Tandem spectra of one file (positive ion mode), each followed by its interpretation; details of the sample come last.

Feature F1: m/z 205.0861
[57.074,17]; [63.932,17];
[65.040,23]; [78.952,36];
[93.034,45] (C6H5O+); [121.029,80] (C7H5O2+ (C5H8O lost));
[122.940,42]; [127.955,28];
[128.958,31]; [145.964,10];
[146.052,10]; [149.023,999] (C8H5O3+ (C4H8 lost));
[163.969,118]; [169.963,23];
[169.976,11]; [170.093,14];
[170.965,40]; [170.975,11];
[186.992,32]; [187.999,19];
[188.099,19]
-> Likely Monobutyl phthalate, CCCCOC(=O)c1ccccc1C(=O)O or a close isomer (C12H14O4, [M+H-H2O]+). Class: Benzene and substituted derivatives. Observed at 11.2 min.
Possible structures for C12H14O4 [M+H-H2O]+ (probability): 0.39 Monobutyl phthalate, CCCCOC(=O)c1ccccc1C(=O)O; 0.61 none of these

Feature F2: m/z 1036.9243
[289.252,9] (C20H33O+); [339.291,13] (C21H39O3+);
[449.399,9] (C29H53O3+); [627.535,54] (C41H71O4+);
[631.565,13] (C41H75O4+); [653.549,23] (C43H73O4+);
[655.567,16] (C43H75O4+); [659.598,51] (C43H79O4+);
[661.612,10] (C43H81O4+); [681.581,18] (C45H77O4+);
[685.611,32] (C45H81O4+); [687.629,30] (C45H83O4+);
[709.615,16] (C47H81O4+); [711.627,12] (C47H83O4+);
[713.645,186] (C47H85O4+); [715.661,12] (C47H87O4+);
[737.644,102] (C49H85O4+); [763.661,14] (C51H87O4+);
[765.673,10] (C51H89O4+); [1001.894,15] (C67H117O5+ (H2O + NH3 lost));
[1019.903,137] (C67H119O6+ (NH3 lost)); [1036.927,999] (precursor)
-> Tentative composition C67H122NO6+. Observed at 11.2 min.

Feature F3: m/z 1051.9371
[59.063,20]; [641.548,6];
[642.546,10] (C41H72NO4+); [669.595,6];
[686.588,6]; [710.617,12];
[752.652,15] (C49H86NO4+); [752.682,7];
[965.877,9] (C66H113N2O2+ (CH10O4 lost)); [966.856,188];
[991.863,123] (C65H115O6+ (C2H8N2 lost)); [993.874,89] (C64H115NO6+•);
[1015.810,8]; [1034.912,18] (C67H120NO6+ (NH3 lost));
[1034.941,15]; [1034.970,8];
[1041.847,6]; [1041.877,5];
[1041.905,10]; [1048.530,12];
[1051.939,999] (precursor)
-> Tentative composition C67H123N2O6+. This ion alone may not settle the call. Observed at 11.2 min.

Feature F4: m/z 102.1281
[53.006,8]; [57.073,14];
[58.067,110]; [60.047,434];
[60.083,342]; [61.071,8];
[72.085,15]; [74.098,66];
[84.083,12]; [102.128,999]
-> Tentative composition C6H16N+. May be an in-source fragment. Observed at 11.2 min.

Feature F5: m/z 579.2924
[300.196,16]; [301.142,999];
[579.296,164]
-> Tentative composition C32H44NaO8+. This scan alone may not settle the call. Observed at 11.3 min.

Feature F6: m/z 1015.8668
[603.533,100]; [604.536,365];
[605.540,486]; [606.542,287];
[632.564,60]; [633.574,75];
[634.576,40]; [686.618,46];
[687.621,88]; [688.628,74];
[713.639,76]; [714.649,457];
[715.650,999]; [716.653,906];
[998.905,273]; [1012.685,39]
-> Tentative composition C65H116NaO6+. This ion alone may not settle the call. Observed at 11.3 min.

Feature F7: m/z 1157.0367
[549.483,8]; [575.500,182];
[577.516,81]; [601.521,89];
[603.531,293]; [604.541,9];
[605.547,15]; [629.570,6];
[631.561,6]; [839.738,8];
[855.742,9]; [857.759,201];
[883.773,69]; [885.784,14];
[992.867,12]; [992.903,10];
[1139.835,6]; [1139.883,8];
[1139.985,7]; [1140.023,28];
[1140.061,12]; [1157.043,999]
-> Likely formula C73H134O8 ([M+NH4]+, ion C73H138NO8+). Observed at 11.3 min.

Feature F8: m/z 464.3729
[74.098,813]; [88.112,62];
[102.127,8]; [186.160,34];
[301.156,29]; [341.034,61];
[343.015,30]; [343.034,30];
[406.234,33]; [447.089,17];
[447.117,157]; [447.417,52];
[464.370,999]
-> Tentative composition C28H50NO4+. This scan alone may not settle the call. Observed at 11.4 min.

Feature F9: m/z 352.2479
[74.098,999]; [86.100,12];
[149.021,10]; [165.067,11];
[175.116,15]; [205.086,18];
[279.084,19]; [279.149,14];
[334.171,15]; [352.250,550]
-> Ion formula C20H34NO4+; adduct and structure open. This scan alone may not settle the call. Observed at 11.5 min.

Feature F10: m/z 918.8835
[59.062,18]; [339.293,15];
[575.504,183]; [577.520,24];
[591.535,71] (C38H71O4+); [593.583,134];
[593.610,29]; [601.522,61];
[603.537,201]; [604.538,38];
[605.548,53] (C39H73O4+); [617.538,32];
[618.553,39]; [619.522,65];
[619.599,999] (C41H79O3+); [621.617,207] (C41H81O3+);
[631.576,67]; [645.618,452] (C43H81O3+);
[647.633,857] (C43H83O3+); [673.647,48] (C45H85O3+);
[901.790,16]; [901.857,122] (C59H113O5+ (NH3 lost))
-> Tentative composition C59H116NO5+. Observed at 11.5 min.

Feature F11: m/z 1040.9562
[317.285,11] (C22H37O+); [451.414,6] (C29H55O3+);
[601.519,10] (C39H69O4+); [627.534,8] (C41H71O4+);
[629.549,112] (C41H73O4+); [631.565,7] (C41H75O4+);
[655.564,54] (C43H75O4+); [657.579,9] (C43H77O4+);
[687.625,7] (C45H83O4+); [689.643,136] (C45H85O4+);
[713.646,10] (C47H85O4+); [715.660,99] (C47H87O4+);
[717.674,13] (C47H89O4+); [739.664,6] (C49H87O4+);
[741.676,101] (C49H89O4+); [743.693,18] (C49H91O4+);
[767.690,43] (C51H91O4+); [769.707,8] (C51H93O4+);
[1005.921,17] (C67H121O5+ (H2O + NH3 lost)); [1023.933,79] (C67H123O6+ (NH3 lost));
[1037.639,6]; [1040.958,999] (precursor)
-> Likely formula C67H122O6 ([M+NH4]+, ion C67H126NO6+). Observed at 11.7 min.

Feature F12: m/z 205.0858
[65.040,28]; [93.035,59];
[103.007,12]; [119.977,24];
[121.025,78]; [122.943,54];
[127.962,24]; [128.956,24];
[146.061,27]; [149.023,999] (C8H5O3+ (C4H8 lost));
[149.054,17]; [163.970,114];
[169.963,27]; [170.119,12];
[170.963,16]; [186.995,20];
[187.988,39]; [188.078,26];
[205.090,27]
-> Likely Monobutyl phthalate, CCCCOC(=O)c1ccccc1C(=O)O or a close isomer (C12H14O4, [M+H-H2O]+). Observed at 11.7 min.
Possible structures for C12H14O4 [M+H-H2O]+ (probability): 0.40 Monobutyl phthalate, CCCCOC(=O)c1ccccc1C(=O)O; 0.60 none of these

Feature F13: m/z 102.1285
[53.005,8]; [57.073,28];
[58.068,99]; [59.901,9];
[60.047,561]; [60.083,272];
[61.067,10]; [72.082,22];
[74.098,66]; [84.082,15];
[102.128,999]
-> Tentative composition C6H16N+. Observed at 11.7 min.

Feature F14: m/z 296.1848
[121.027,32]; [149.023,999] (C8H5O3+);
[205.086,173]; [279.158,171] (C16H23O4+ (NH3 lost))
-> Likely Dibutyl phthalate, CCCCOC(=O)c1ccccc1C(=O)OCCCC or a close isomer (C16H22O4, [M+NH4]+). Class: Benzene and substituted derivatives. Observed at 11.8 min.
Possible structures for C16H22O4 [M+NH4]+ (probability): 0.45 Dibutyl phthalate, CCCCOC(=O)c1ccccc1C(=O)OCCCC; 0.03 Diisobutyl phthalate, CC(C)COC(=O)c1ccccc1C(=O)OCC(C)C; 0.52 none of these

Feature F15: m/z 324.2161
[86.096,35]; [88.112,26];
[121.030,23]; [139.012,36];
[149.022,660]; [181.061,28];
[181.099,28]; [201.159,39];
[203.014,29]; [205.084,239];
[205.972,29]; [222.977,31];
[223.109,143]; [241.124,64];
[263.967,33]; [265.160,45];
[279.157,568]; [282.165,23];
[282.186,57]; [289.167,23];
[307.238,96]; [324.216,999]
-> Ion formula C18H30NO4+; adduct and structure open. This scan alone may not settle the call. Observed at 11.8 min.

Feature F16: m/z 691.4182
[301.141,298] (C16H22NaO4+); [413.266,999];
[691.418,300] (precursor)
-> Tentative composition C40H60NaO8+. Observed at 11.8 min.

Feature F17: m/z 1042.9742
[603.534,166] (C39H71O4+); [629.545,16];
[631.564,108] (C41H75O4+); [657.582,22] (C43H77O4+);
[659.593,22] (C43H79O4+); [661.614,5];
[687.627,20] (C45H83O4+); [689.640,40] (C45H85O4+);
[715.662,109] (C47H87O4+); [717.671,27];
[741.678,9]; [743.691,368] (C49H91O4+);
[769.710,13]; [771.719,11];
[1025.944,44] (C67H125O6+ (NH3 lost)); [1039.649,8];
[1042.972,999] (precursor)
-> Tentative composition C67H128NO6+. Observed at 11.9 min.

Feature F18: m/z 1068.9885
[629.549,24] (C41H73O4+); [657.581,120] (C43H77O4+);
[659.603,17]; [685.609,32] (C45H81O4+);
[687.625,27] (C45H83O4+); [689.649,10];
[713.645,18] (C47H85O4+); [715.658,121] (C47H87O4+);
[741.674,14] (C49H89O4+); [743.694,40] (C49H91O4+);
[769.709,130] (C51H93O4+); [771.718,6] (C51H95O4+);
[1051.963,49] (C69H127O6+ (NH3 lost)); [1068.989,999] (precursor)
-> Likely formula C69H126O6 ([M+NH4]+, ion C69H130NO6+). Observed at 11.9 min.

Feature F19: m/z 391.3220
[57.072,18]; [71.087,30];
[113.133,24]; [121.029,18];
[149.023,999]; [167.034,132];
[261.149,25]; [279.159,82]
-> Likely formula C25H42O3 ([M+H]+, ion C25H43O3+). Observed at 11.9 min.

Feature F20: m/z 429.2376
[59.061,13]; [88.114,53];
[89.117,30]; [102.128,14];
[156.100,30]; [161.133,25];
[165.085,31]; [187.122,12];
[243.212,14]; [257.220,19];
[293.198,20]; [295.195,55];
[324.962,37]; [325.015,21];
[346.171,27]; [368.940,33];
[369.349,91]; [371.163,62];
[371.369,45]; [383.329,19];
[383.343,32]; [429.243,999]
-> By mass alone: 161.133 C12H17+, 102.128 C6H16N+, 59.061 C2H7N2+. Observed at 12.0 min.

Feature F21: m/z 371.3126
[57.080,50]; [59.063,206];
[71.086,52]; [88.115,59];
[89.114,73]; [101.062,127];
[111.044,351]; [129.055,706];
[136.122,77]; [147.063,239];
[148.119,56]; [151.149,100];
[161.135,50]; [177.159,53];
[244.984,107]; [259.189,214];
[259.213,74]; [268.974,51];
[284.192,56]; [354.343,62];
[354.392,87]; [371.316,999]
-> By mass alone: 111.044 C6H7O2+, 71.086 C5H11+. Observed at 12.2 min.

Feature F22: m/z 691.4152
[301.141,330] (C16H22NaO4+); [413.267,999];
[691.415,314] (precursor)
-> Tentative composition C40H60NaO8+. This scan alone may not settle the call. Observed at 12.2 min.

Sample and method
Source: Homo sapiens
Medium: delipidated serum DMEM
Material: HuH-7_Lok liver cell line cells
Dose: 200 µM oleate for 24 h
Genotype: PPP1R3B knockdown (shRNA)
Strain: HuH-7_Lok
Treatment: BSA-oleate
Study: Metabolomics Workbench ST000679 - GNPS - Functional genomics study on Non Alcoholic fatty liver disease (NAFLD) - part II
